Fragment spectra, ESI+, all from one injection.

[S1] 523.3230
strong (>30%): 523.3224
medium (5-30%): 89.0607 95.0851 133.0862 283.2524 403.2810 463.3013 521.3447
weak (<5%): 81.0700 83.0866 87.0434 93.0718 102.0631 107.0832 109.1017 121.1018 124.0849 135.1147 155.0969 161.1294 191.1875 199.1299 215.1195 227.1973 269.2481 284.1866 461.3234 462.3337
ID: Best ion formula, uncertain: C27H48NaO8+. A better scan would help confirm this. (p = 0.78). RT 5.7 min.
Fragment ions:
  523.3224 precursor
  463.3013 C25H44NaO6+ (C2H4O2 lost)
  461.3234 C26H46NaO5+ (CH2O3 lost)
  269.2481 C17H33O2+
  199.1299 C9H20NaO3+
  121.1018 C9H13+
  109.1017 C8H13+
  95.0851 C7H11+
  87.0434 C4H7O2+
  81.0700 C6H9+

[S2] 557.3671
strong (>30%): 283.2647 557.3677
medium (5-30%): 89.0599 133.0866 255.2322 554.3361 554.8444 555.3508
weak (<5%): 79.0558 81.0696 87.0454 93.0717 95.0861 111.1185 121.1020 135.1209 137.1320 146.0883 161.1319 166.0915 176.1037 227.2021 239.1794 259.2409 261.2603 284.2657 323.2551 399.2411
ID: The ion is C28H54NaO9+. A better scan would help confirm this. RT 5.8 min.

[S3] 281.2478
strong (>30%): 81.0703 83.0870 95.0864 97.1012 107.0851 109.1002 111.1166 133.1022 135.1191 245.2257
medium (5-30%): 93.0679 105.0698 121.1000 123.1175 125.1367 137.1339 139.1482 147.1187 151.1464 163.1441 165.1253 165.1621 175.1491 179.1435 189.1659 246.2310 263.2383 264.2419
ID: The ion is C18H33O2+. RT 6.2 min.

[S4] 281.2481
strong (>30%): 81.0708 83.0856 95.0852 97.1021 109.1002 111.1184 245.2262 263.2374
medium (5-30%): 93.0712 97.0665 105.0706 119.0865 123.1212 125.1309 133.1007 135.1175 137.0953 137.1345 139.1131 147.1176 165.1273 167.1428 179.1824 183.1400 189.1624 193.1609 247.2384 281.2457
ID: Ion C18H33O2+, likely [M+H]+ of C18H32O2; structure open. Likely class: Fatty Acyls. (p = 0.81). RT 6.2 min.
Fragment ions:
  281.2457 precursor
  263.2374 C18H31O+ (H2O lost)
  245.2262 C18H29+ (2 H2O lost)
  167.1428 C11H19O+
  165.1273 C11H17O+
  147.1176 C11H15+
  137.0953 C9H13O+
  135.1175 C10H15+
  133.1007 C10H13+
  109.1002 C8H13+
  105.0706 C8H9+
  97.1021 C7H13+
  95.0852 C7H11+
  83.0856 C6H11+
  81.0708 C6H9+

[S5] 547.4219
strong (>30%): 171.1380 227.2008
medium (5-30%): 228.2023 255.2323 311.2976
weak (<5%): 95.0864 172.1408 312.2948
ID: [M+H]+ of C30H58O8; a weak lead is CCCCCCCCCCCC(=O)OCCOCCOCCOCCOCCOC(=O)CCCCCCC or something close to it. Likely class: Glycerolipids. (p = 0.69). RT 7.1 min.
Candidates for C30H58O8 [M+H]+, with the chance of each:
  CCCCCCCCCCCC(=O)OCCOCCOCCOCCOCCOC(=O)CCCCCCC: 0.69
  CCCCCCCCCCCC(=O)OCCOCCOCCOCCOCCOC(=O)C(CC)CCCC: 0.08
  not listed: 0.23
Fragment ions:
  255.2323 C16H31O2+
  227.2008 C14H27O2+
  171.1380 C10H19O2+

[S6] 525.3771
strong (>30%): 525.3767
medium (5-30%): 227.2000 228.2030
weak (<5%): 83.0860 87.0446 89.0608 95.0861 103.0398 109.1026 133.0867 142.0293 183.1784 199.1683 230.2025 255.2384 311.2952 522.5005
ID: [M+Na]+ of C28H54O7; a weak lead is CCCCCCCCCCCC(=O)OCCOCCOCCOCCOC(=O)CCCCCCC or something close to it. This ion alone may not settle the call. (p = 0.61). RT 7.2 min.
Fragment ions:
  525.3767 precursor
  311.2952 C20H39O2+
  227.2000 C14H27O2+
  199.1683 C12H23O2+
  83.0860 C6H11+

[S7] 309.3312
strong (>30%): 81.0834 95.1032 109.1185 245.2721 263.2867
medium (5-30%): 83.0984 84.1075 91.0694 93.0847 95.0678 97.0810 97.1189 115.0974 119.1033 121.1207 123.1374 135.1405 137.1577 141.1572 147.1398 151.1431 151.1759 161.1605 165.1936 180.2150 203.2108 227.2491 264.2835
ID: No formula scored well. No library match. RT 7.7 min.

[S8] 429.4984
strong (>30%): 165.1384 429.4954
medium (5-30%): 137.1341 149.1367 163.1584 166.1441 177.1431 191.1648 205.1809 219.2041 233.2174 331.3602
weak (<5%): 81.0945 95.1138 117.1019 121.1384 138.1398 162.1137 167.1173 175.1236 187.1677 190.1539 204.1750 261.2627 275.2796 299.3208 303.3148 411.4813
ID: Small ions: 165.1384 C10H17N2+, 117.1019 C5H13N2O+. No formula scored well. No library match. RT 8.3 min.

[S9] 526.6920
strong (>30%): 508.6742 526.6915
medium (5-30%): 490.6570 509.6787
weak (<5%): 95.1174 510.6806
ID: Reads as inorganic or metal-containing ion. (p = 0.80). RT 8.8 min.

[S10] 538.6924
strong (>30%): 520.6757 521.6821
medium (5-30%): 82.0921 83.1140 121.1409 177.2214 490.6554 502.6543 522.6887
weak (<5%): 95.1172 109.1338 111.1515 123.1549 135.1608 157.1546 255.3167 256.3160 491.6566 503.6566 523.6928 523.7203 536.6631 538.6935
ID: Reads as inorganic or metal-containing ion. (p = 0.80). RT 9.0 min.

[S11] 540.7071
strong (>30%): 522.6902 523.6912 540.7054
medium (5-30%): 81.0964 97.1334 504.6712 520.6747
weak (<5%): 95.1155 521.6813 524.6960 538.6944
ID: Reads as inorganic or metal-containing ion. (p = 0.80). RT 9.1 min.

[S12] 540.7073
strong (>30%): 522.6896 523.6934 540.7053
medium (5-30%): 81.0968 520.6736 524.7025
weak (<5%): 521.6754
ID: Reads as inorganic or metal-containing ion. (p = 0.80). RT 9.1 min.

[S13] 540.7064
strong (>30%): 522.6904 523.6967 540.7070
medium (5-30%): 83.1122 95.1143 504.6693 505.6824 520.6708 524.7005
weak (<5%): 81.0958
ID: Reads as inorganic or metal-containing ion. (p = 0.80). RT 9.1 min.

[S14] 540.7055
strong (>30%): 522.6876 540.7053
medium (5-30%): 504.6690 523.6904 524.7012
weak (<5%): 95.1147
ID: Reads as inorganic or metal-containing ion. (p = 0.80). RT 9.2 min.

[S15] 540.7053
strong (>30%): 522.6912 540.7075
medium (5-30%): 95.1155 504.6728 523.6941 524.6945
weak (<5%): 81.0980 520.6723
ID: Reads as inorganic or metal-containing ion. (p = 0.80). RT 9.2 min.

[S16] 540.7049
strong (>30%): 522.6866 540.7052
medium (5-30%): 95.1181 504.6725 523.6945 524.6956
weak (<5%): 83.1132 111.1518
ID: Reads as inorganic or metal-containing ion. (p = 0.80). RT 9.2 min.

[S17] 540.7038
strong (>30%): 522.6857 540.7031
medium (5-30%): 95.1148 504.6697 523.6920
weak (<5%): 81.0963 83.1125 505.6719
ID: Reads as inorganic or metal-containing ion. (p = 0.80). RT 9.2 min.

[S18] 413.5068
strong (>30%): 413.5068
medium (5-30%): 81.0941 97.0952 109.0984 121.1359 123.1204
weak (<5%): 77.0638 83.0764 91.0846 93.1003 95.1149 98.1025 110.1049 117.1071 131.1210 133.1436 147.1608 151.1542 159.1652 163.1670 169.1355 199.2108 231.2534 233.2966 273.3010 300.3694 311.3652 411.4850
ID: Small ions: 147.1608 C6H19N4+, 133.1436 C5H17N4+. No formula scored well. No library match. RT 9.3 min.

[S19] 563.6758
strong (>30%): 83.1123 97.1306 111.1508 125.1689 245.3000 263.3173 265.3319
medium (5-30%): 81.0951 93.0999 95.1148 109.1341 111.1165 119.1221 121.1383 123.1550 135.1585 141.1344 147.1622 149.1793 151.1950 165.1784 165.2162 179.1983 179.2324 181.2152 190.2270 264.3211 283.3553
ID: Small ions: 111.1165 C8H15+. No formula scored well. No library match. RT 9.4 min.

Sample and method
Sample origin: Homo sapiens
Acquired on: maXis
Sample: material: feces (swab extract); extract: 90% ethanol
Project: AMG 500 09202016
Keywords: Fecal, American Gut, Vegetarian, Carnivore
